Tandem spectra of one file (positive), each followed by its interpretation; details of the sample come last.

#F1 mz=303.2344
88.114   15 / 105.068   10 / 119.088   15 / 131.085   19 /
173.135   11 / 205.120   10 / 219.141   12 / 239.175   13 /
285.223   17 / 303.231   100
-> Losses from the precursor: H2O to 285.223. No formula scored well. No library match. Retention 550 s.

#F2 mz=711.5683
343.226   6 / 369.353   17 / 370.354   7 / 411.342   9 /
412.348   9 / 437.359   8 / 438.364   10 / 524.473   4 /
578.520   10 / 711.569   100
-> The ion is C47H76NaO3+. Another ion of the same compound would help confirm this. Retention 553 s.

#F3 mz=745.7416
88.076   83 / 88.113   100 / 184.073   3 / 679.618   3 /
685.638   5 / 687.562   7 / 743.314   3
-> Fragments with one fitting formula: 88.113 C5H14N+, 88.076 C4H10NO+. No formula scored well. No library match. Retention 554 s.

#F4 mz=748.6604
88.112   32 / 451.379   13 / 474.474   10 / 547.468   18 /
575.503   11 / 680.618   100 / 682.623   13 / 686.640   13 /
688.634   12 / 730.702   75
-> Fragments with one fitting formula: 88.112 C5H14N+. No formula scored well. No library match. Retention 554 s.

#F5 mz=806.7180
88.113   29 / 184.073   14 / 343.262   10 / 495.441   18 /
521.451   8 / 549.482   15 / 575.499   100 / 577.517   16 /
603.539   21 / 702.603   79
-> Best ion formula, uncertain: C50H96NO6+. This scan alone may not settle the call. Retention 554 s.

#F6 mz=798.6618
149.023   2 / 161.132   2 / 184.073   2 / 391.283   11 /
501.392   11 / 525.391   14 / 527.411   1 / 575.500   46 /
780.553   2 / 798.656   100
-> Best ion formula, uncertain: C50H88NO6+. Retention 561 s.
Assigned peaks: 149.023: C8H5O3+; 391.283: C24H39O4+; 501.392: C32H53O4+; 525.391: C34H53O4+; 575.500: C37H67O4+; 798.656: precursor

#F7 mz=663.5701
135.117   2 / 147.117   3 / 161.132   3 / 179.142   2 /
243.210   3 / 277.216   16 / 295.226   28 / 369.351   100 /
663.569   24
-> Likely formula C45H74O3 ([M+H]+, ion C45H75O3+). Likely class: Steroids and steroid derivatives. (p = 1.00). Retention 562 s.
Structure candidates for C45H74O3 [M+H]+, most likely first: CCCCCc1oc(CCCCCCC(=O)OC2CCC3(C)C(=CCC4C3CCC3(C)C(C(C)CCCC(C)C)CCC43)C2)c(C)c1C, p=0.14; other, p=0.86
Assigned peaks: 277.216: C18H29O2+; 295.226: C18H31O3+; 369.351: C27H45+; 663.569: precursor

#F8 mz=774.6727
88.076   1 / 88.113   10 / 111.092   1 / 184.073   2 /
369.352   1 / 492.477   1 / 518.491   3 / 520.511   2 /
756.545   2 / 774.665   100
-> Fragments with one fitting formula: 111.092 C6H11N2+, 88.113 C5H14N+, 88.076 C4H10NO+. No formula scored well. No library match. Retention 563 s.

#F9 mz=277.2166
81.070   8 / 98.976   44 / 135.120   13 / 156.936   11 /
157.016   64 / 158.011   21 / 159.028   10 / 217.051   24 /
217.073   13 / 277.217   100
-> The ion is C18H29O2+. Another ion of the same compound would help confirm this. Some main peaks are unassigned, so the spectrum may be mixed. Retention 565 s.

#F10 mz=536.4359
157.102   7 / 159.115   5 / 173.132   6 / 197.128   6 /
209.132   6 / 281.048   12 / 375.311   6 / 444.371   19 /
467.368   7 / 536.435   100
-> Fragments with one fitting formula: 173.132 C13H17+, 157.102 C12H13+. No formula scored well. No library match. Retention 565 s.

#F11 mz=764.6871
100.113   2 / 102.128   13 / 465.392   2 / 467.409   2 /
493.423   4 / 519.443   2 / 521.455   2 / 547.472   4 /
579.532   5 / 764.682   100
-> Fragments with one fitting formula: 102.128 C6H16N+, 100.113 C6H14N+. No formula scored well. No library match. Retention 566 s.

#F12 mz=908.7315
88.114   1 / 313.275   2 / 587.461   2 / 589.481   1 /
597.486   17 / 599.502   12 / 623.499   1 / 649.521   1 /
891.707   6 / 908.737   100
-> Likely formula C57H94O7 ([M+NH4]+, ion C57H98NO7+). Likely class: Glycerolipids. (p = 0.95). Retention 567 s.
Assigned peaks: 313.275: C19H37O3+; 589.481: C37H65O5+; 597.486: C39H65O4+; 599.502: C39H67O4+; 649.521: C43H69O4+; 891.707: C57H95O7+ (loss of NH3); 908.737: precursor

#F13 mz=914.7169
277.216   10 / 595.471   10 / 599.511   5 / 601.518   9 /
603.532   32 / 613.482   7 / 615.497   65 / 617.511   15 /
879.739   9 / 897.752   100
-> Best ion formula, uncertain: C59H96NO6+. (p = 0.89). Retention 567 s.
Assigned peaks: 277.216: C18H29O2+; 595.471: C39H63O4+; 601.518: C39H69O4+; 603.532: C39H71O4+; 613.482: C39H65O5+; 615.497: C39H67O5+; 617.511: C39H69O5+

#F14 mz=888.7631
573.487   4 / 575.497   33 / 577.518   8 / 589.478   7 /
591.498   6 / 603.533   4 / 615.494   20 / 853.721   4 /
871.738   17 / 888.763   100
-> The ion is C55H102NO7+. Likely class: Glycerolipids. (p = 1.00). Retention 569 s.
Assigned peaks: 573.487: C37H65O4+; 577.518: C37H69O4+; 591.498: C37H67O5+; 603.533: C39H71O4+; 615.494: C39H67O5+; 871.738: C55H99O7+ (loss of NH3); 888.763: precursor

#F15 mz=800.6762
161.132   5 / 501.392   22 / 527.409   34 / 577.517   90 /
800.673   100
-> Best ion formula, uncertain: C50H90NO6+. Retention 573 s.
Assigned peaks: 161.132: C12H17+; 501.392: C32H53O4+; 527.409: C34H55O4+; 577.517: C37H69O4+; 800.673: precursor

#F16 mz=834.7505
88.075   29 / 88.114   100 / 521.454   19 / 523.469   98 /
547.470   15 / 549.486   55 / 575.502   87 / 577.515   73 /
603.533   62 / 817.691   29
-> The ion is C52H100NO6+. Likely class: Glycerolipids. (p = 0.92). Retention 573 s.
Assigned peaks: 521.454: C33H61O4+; 523.469: C33H63O4+; 547.470: C35H63O4+; 549.486: C35H65O4+; 575.502: C37H67O4+; 603.533: C39H71O4+

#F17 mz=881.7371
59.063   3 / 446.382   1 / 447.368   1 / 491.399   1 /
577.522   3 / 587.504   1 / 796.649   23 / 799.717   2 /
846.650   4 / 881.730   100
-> Best ion formula, uncertain: C55H97N2O6+. Another ion of the same compound would help confirm this. Retention 574 s.

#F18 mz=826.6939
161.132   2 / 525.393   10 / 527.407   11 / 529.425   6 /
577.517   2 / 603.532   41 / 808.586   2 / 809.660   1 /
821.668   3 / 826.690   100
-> Best ion formula, uncertain: C52H92NO6+. Retention 578 s.
Assigned peaks: 161.132: C12H17+; 525.393: C34H53O4+; 527.407: C34H55O4+; 529.425: C34H57O4+; 577.517: C37H69O4+; 603.532: C39H71O4+; 826.690: precursor

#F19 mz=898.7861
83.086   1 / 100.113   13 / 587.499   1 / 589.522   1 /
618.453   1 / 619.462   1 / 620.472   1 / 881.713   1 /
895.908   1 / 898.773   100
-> Fragments with one fitting formula: 100.113 C6H14N+, 83.086 C6H11+. No formula scored well. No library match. Retention 579 s.

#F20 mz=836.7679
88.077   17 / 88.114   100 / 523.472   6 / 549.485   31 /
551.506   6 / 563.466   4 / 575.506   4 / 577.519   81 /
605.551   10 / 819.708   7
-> The ion is C52H102NO6+. Retention 586 s.

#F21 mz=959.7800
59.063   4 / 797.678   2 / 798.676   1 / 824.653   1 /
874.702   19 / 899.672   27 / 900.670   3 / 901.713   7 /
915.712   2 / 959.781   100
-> Best ion formula, uncertain: C61H103N2O6+. Another ion of the same compound would help confirm this. Retention 590 s.

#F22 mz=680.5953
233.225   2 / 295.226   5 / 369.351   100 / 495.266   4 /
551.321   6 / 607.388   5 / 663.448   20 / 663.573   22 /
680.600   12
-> [M+NH4]+ of C45H74O3; a weak lead is CCCc1oc(CCCCCCCCC(=O)OC2CCC3(C)C(=CCC4C3CCC3(C)C(C(C)CCCC(C)C)CCC43)C2)c(C)c1C or something close to it. Likely class: Steroids and steroid derivatives. (p = 0.52). Retention 598 s.
Assigned peaks: 295.226: C18H31O3+; 369.351: C27H45+; 663.573: C45H75O3+ (loss of NH3); 680.600: precursor

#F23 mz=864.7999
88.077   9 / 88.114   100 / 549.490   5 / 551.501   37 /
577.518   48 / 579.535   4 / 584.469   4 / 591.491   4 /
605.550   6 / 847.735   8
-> Best ion formula, uncertain: C54H106NO6+. This scan alone may not settle the call. Retention 604 s.

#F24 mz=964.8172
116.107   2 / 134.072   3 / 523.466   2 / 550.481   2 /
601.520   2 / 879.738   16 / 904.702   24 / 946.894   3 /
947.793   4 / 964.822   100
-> Losses from the precursor: NH3 to 947.793. No formula scored well. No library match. Retention 618 s.

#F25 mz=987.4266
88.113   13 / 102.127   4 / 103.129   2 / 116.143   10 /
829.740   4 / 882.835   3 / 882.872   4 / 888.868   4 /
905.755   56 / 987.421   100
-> Fragments with one fitting formula: 116.143 C7H18N+, 102.127 C6H16N+, 88.113 C5H14N+. No formula scored well. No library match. Retention 628 s.

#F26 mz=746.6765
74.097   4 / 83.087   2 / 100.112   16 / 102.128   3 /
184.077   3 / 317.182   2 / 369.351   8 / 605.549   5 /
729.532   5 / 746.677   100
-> Best ion formula, uncertain: C51H88NO2+. (p = 0.79). Retention 629 s.
Assigned peaks: 369.351: C27H45+; 746.677: precursor

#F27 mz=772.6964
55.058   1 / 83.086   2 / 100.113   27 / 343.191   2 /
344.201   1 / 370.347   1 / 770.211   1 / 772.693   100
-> Fragments with one fitting formula: 100.113 C6H14N+, 83.086 C6H11+. No formula scored well. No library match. Retention 632 s.

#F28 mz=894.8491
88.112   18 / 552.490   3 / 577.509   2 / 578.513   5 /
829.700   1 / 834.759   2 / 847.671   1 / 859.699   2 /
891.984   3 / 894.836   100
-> Best ion formula, uncertain: C56H112NO6+. This scan alone may not settle the call. (p = 0.77). Retention 632 s.

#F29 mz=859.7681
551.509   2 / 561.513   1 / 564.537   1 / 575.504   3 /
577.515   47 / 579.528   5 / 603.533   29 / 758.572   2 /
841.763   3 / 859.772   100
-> Best ion formula, uncertain: C55H103O6+. This scan alone may not settle the call. Retention 635 s.

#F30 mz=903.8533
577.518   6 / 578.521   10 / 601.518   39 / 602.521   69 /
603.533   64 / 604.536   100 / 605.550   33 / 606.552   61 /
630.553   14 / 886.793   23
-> Best ion formula, uncertain: C57H111N2O5+. Another ion of the same compound would help confirm this. Retention 639 s.

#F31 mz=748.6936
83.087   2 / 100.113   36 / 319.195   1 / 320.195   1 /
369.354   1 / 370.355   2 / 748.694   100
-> Best ion formula, uncertain: C51H90NO2+. (p = 0.43). Retention 640 s.

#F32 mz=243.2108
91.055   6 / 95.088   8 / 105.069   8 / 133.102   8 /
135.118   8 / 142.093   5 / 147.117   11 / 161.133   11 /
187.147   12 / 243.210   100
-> Best ion formula, uncertain: C18H27+. This scan alone may not settle the call. Retention 654 s.

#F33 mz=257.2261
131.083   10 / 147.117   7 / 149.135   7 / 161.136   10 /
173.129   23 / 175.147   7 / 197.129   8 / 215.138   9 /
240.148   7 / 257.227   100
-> The ion is C19H29+. This scan alone may not settle the call. Retention 654 s.

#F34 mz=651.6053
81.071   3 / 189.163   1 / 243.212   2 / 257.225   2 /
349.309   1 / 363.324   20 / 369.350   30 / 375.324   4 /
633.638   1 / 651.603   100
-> A weak lead: CE 18:1, C45H78O2, [M+H]+. (p = 0.60). Retention 655 s.
Assigned peaks: 243.212: C18H27+; 257.225: C19H29+; 349.309: C23H41O2+; 363.324: C24H43O2+; 369.350: C27H45+; 375.324: C25H43O2+; 651.603: precursor

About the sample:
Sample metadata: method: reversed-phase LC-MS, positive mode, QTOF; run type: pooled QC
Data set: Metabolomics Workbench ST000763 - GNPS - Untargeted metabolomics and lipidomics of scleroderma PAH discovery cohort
